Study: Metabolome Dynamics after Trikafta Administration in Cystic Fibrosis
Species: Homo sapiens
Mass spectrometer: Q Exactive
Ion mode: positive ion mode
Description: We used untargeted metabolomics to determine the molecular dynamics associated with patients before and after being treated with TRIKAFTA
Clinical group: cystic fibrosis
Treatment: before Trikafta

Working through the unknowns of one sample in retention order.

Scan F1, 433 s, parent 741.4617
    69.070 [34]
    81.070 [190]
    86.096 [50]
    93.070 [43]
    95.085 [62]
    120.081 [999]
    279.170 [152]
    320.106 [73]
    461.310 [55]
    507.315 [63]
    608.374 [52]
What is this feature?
Low-mass fragments fit 120.081 C8H10N+, 95.085 C7H11+, 81.070 C6H9+. Often a marker: 120.081 (phenylalanine immonium); isomers are possible. No formula scored well. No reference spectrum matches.

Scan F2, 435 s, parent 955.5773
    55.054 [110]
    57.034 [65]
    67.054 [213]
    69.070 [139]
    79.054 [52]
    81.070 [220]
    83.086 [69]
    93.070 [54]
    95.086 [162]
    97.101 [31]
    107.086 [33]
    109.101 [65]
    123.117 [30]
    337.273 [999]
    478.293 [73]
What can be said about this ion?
Ion formula probably C46H89N2O14P2+. Confidence 0.82.

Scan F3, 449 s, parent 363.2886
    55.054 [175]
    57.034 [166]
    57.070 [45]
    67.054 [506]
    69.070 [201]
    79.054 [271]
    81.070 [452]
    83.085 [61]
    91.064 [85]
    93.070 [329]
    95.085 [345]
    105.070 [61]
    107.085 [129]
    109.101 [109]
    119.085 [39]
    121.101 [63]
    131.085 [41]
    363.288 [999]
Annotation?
Ion C23H39O3+, likely [M+H-H2O]+ of C23H40O4; structure open. Confidence 0.75.

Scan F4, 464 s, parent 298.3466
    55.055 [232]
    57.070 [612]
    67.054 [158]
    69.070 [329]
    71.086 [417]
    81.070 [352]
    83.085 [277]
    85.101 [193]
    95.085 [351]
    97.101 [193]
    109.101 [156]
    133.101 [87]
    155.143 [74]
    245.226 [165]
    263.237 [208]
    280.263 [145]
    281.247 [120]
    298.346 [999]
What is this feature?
Candidate ion formulas, none certain: C20H44N+ (79% of fragment height). If right, neutral C20H43N, [M+H]+. If C20H44N+: assigned ions: 71.086 C5H11+, 57.070 C4H9+. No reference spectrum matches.

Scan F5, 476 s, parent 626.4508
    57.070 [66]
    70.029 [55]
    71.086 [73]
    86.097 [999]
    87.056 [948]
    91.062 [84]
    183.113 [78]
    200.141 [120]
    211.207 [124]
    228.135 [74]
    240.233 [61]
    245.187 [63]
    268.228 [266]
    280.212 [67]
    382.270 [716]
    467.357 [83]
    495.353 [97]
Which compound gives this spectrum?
Low-mass fragments fit 87.056 C3H7N2O+, 86.097 C5H12N+, 71.086 C5H11+. Often a marker: 86.097 (leucine or isoleucine immonium); isomers are possible. No formula scored well. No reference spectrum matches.

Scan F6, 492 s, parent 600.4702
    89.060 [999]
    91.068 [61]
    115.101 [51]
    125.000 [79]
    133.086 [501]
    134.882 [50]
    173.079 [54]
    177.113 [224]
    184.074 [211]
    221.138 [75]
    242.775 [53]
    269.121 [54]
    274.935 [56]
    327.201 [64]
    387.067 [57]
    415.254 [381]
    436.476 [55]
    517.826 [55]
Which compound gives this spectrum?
Peaks explained: 133.086 C6H13O3+, 89.060 C4H9O2+. Likely Polidocanol, CCCCCCCCCCCCOCCOCCOCCOCCOCCOCCOCCOCCOCCO or a close isomer (C30H62O10, [M+NH4]+). Confidence 0.82.
Candidates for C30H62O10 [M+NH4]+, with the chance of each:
- Polidocanol, CCCCCCCCCCCCOCCOCCOCCOCCOCCOCCOCCOCCOCCO, p=82%
- something else, p=18%

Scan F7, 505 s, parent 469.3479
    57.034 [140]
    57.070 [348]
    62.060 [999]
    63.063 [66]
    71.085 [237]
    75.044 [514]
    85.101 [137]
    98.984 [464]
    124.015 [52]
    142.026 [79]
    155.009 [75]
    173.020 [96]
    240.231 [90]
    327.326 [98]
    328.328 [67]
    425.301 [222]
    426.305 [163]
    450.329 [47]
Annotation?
A weak lead: LPE O-18:0, C23H50NO6P, [M+H]+. What was isolated is the M+1 isotope of that ion. Confidence 0.61.

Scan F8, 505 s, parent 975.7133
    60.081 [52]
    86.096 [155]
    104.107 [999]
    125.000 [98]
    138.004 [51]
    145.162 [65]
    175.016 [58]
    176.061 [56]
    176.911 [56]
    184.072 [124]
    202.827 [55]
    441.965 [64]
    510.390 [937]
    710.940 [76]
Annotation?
Low-mass fragments fit 104.107 C5H14NO+, 86.096 C5H12N+, 60.081 C3H10N+. Often a marker: 104.107 (choline); isomers are possible. No formula scored well. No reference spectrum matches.

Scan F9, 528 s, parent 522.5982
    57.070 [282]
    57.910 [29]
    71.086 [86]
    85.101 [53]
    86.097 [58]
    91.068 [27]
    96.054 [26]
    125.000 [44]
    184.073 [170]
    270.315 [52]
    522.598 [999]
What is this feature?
Low-mass fragments fit 86.097 C5H12N+, 71.086 C5H11+, 57.070 C4H9+. No formula scored well. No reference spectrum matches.

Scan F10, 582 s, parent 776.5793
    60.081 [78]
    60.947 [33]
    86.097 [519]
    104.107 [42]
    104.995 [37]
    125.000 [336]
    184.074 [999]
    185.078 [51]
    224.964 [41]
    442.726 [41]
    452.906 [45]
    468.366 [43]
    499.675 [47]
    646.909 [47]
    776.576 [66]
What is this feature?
Fragments: 184.074 C5H15NO4P+, 125.000 C2H6O4P+, 86.097 C5H12N+, 60.081 C3H10N+. Ion C42H83NO9P+, likely [M+H]+ of C42H82NO9P; structure open. Confidence 0.84.
